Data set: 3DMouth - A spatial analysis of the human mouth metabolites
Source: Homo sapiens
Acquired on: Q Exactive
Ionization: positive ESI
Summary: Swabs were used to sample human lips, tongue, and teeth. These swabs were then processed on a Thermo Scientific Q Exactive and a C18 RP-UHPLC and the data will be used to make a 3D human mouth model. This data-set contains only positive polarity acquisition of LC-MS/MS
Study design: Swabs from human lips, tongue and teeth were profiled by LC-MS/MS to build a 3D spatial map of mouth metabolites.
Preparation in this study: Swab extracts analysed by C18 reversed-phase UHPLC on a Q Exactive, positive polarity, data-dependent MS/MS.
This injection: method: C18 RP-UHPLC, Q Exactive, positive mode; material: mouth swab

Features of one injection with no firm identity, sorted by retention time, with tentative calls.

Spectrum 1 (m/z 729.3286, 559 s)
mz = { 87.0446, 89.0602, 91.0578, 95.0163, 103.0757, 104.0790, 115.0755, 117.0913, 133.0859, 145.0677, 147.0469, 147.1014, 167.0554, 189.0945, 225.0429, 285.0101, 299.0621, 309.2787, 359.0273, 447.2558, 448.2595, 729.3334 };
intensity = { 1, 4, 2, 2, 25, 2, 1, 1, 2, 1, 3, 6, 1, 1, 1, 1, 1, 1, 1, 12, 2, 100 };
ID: By mass alone: 89.0602 C4H9O2+. Formula: undetermined. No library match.

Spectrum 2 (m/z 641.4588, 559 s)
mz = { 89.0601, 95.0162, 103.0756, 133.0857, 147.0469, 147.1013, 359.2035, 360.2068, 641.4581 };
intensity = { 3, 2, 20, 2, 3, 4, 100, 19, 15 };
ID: Tentative composition C34H66NaO9+.

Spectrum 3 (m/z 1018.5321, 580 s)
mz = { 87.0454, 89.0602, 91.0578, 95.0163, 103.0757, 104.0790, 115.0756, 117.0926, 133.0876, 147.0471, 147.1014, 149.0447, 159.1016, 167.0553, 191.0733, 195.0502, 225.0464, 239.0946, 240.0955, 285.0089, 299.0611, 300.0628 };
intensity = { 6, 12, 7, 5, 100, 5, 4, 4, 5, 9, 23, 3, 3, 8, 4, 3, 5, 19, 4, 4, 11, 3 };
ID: By mass alone: 89.0602 C4H9O2+, 87.0454 C4H7O2+. Formula: undetermined. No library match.

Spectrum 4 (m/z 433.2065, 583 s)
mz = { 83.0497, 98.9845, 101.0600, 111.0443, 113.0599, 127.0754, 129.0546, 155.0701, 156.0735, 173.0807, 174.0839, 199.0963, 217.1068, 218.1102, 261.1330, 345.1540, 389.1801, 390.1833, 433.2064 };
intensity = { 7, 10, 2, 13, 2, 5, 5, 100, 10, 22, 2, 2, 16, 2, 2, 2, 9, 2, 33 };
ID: Tentatively 1,4,7,14,17,20-hexaoxacyclohexacosane-8,13,21,26-tetrone, O=C1CCCCC(=O)OCCOCCOC(=O)CCCCC(=O)OCCOCCO1 (C20H32O10, [M+H]+). Class: Carboxylic acids and derivatives.
Possible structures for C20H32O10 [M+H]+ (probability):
- 67% 1,4,7,14,17,20-hexaoxacyclohexacosane-8,13,21,26-tetrone, O=C1CCCCC(=O)OCCOCCOC(=O)CCCCC(=O)OCCOCCO1
- 33% not listed

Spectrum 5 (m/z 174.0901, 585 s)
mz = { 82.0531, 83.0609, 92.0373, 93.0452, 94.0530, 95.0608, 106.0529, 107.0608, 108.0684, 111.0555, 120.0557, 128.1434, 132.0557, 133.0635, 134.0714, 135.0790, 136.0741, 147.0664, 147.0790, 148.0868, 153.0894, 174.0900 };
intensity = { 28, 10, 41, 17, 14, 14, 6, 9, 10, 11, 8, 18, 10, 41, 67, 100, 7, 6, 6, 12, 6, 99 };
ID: Formula: undetermined. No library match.

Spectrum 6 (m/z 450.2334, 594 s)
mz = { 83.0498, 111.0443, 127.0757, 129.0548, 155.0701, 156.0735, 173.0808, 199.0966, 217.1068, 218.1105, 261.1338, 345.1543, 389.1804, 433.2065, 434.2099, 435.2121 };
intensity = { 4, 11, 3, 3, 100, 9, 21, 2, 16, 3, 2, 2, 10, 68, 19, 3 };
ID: Neutral losses: NH3 to 433.2065. [M+NH4]+ of C20H32O10, probably 1,4,7,14,17,20-hexaoxacyclohexacosane-8,13,21,26-tetrone, O=C1CCCCC(=O)OCCOCCOC(=O)CCCCC(=O)OCCOCCO1. Class: Carboxylic acids and derivatives.
Possible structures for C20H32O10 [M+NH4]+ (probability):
- 74% 1,4,7,14,17,20-hexaoxacyclohexacosane-8,13,21,26-tetrone, O=C1CCCCC(=O)OCCOCCOC(=O)CCCCC(=O)OCCOCCO1
- 26% not listed

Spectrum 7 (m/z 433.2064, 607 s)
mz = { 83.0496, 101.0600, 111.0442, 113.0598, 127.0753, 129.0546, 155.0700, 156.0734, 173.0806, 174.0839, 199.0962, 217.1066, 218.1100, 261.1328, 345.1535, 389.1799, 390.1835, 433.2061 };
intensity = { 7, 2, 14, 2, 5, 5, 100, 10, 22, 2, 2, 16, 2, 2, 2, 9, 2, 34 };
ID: Tentatively 1,4,7,14,17,20-hexaoxacyclohexacosane-8,13,21,26-tetrone, O=C1CCCCC(=O)OCCOCCOC(=O)CCCCC(=O)OCCOCCO1 (C20H32O10, [M+H]+). Class: Carboxylic acids and derivatives.
Possible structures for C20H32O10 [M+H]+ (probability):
- 67% 1,4,7,14,17,20-hexaoxacyclohexacosane-8,13,21,26-tetrone, O=C1CCCCC(=O)OCCOCCOC(=O)CCCCC(=O)OCCOCCO1
- 33% not listed

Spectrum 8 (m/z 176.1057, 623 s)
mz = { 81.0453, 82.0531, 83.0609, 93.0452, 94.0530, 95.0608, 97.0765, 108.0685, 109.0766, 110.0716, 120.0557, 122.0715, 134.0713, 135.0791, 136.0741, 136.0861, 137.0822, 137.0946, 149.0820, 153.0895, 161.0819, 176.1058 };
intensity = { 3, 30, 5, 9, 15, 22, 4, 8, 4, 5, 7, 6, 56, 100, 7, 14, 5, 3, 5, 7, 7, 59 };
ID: Formula candidates: C11H14NO+, score 0.45. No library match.

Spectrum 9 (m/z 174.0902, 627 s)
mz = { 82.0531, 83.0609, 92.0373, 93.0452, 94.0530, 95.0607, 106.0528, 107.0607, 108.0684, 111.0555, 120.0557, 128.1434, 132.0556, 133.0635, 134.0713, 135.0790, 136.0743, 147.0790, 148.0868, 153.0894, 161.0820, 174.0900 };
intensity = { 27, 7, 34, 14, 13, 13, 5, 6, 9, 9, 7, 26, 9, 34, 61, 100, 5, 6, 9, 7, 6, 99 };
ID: Formula: undetermined. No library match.

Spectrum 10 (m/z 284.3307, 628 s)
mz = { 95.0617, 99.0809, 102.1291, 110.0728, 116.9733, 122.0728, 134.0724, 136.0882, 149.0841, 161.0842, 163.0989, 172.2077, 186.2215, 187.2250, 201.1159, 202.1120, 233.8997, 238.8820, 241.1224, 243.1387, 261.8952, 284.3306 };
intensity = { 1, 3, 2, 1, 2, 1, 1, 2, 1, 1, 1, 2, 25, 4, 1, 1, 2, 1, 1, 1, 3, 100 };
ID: Tentative composition C19H42N+. A better scan would help confirm this.

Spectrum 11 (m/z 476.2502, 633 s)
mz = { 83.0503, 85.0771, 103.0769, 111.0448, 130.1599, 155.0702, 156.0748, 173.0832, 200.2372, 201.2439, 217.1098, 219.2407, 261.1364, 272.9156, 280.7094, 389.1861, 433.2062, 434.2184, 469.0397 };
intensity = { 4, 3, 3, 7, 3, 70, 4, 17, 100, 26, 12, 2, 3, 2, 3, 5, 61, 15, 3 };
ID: Formula candidates: C22H38NO10+, score 0.30. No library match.

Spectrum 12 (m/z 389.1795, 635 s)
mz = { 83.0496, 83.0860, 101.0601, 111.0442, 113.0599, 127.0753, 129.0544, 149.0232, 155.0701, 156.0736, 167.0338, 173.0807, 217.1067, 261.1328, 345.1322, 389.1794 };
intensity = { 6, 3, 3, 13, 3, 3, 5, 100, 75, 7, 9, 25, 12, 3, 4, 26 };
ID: Tentatively 1,4,7,14,17-pentaoxacyclotricosane-8,13,18,23-tetrone, O=C1CCCCC(=O)OCCOC(=O)CCCCC(=O)OCCOCCO1 (C18H28O9, [M+H]+).
Possible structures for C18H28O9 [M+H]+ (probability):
- 65% 1,4,7,14,17-pentaoxacyclotricosane-8,13,18,23-tetrone, O=C1CCCCC(=O)OCCOC(=O)CCCCC(=O)OCCOCCO1
- 35% not listed

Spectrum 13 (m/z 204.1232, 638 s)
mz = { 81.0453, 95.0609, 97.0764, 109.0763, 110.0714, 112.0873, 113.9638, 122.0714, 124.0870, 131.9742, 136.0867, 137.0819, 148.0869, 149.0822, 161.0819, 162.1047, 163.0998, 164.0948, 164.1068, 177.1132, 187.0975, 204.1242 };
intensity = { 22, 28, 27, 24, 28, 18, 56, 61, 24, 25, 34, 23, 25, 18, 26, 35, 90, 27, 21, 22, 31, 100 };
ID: Neutral losses: NH3 to 187.0975, HCN to 177.1132. The ion is C10H14N5+. A better scan would help confirm this.

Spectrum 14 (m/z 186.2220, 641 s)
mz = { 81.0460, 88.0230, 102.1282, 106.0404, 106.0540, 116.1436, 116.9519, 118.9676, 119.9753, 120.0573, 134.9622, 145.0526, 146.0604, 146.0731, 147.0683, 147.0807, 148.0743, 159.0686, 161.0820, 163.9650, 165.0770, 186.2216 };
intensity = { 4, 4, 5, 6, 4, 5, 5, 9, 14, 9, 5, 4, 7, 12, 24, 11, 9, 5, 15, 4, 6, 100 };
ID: Tentative composition C12H28N+. Possibly formed in the source.

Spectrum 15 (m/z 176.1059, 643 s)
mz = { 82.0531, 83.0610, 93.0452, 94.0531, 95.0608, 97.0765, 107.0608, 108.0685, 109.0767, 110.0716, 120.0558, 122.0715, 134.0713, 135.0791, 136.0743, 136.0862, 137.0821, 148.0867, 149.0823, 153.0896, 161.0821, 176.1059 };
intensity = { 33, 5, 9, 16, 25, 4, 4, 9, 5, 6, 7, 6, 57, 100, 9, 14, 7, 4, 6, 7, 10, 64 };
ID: Tentative composition C11H14NO+. A better scan would help confirm this.

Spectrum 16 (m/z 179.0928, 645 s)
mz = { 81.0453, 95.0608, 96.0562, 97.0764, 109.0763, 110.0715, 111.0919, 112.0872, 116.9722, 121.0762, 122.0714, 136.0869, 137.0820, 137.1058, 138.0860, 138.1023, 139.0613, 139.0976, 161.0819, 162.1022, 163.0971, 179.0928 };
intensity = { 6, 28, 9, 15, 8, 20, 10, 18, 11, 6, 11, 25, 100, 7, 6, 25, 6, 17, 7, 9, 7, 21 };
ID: Neutral losses: C2H2O to 137.0820, HNCO to 136.0869. Likely formula C8H10N4O ([M+H]+, ion C8H11N4O+).

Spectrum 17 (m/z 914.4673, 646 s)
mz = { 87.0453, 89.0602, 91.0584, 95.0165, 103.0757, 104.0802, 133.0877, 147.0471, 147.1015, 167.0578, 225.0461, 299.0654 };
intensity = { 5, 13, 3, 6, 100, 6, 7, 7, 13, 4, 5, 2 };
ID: By mass alone: 89.0602 C4H9O2+, 87.0453 C4H7O2+. Formula: undetermined. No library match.

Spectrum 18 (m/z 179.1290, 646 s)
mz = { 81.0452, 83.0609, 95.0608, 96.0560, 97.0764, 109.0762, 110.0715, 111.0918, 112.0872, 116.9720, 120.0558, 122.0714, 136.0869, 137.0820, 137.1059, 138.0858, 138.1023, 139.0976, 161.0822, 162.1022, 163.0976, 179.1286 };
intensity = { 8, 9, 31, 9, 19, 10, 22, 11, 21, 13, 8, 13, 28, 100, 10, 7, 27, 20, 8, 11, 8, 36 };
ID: Neutral losses: NH3 to 162.1022, C3H6 to 137.0820. The ion is C9H15N4+. A better scan would help confirm this.

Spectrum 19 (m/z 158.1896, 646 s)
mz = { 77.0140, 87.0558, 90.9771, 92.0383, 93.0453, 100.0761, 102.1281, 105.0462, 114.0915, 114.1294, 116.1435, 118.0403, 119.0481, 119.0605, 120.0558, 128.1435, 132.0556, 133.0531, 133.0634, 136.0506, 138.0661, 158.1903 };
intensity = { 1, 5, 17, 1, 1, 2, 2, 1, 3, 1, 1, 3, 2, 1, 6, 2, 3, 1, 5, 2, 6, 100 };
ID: Reads as inorganic or metal-containing ion. A better scan would help confirm this.

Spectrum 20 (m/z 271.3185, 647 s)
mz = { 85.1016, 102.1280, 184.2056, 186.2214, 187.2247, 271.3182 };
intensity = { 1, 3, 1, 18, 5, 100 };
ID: Tentative composition C18H40N+. Class: Organonitrogen compounds. What was isolated is the M+1 isotope of that ion.

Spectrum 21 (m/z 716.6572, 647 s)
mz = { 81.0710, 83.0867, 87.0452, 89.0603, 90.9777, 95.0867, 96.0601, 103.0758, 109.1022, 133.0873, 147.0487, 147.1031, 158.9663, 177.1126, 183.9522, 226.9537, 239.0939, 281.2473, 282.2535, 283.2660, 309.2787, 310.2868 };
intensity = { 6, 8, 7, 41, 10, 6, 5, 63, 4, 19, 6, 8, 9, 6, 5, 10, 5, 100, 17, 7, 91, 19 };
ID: By mass alone: 95.0867 C7H11+, 89.0603 C4H9O2+, 87.0452 C4H7O2+, 83.0867 C6H11+, 81.0710 C6H9+. Formula: undetermined. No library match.

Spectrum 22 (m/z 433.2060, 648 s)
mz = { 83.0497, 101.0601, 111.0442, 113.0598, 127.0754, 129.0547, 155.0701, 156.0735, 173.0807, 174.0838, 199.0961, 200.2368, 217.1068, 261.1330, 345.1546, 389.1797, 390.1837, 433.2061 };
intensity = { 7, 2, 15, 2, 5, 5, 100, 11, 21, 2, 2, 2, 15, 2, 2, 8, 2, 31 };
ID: Tentatively 1,4,7,14,17,20-hexaoxacyclohexacosane-8,13,21,26-tetrone, O=C1CCCCC(=O)OCCOCCOC(=O)CCCCC(=O)OCCOCCO1 (C20H32O10, [M+H]+). Class: Carboxylic acids and derivatives.
Possible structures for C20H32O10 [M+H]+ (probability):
- 67% 1,4,7,14,17,20-hexaoxacyclohexacosane-8,13,21,26-tetrone, O=C1CCCCC(=O)OCCOCCOC(=O)CCCCC(=O)OCCOCCO1
- 33% not listed
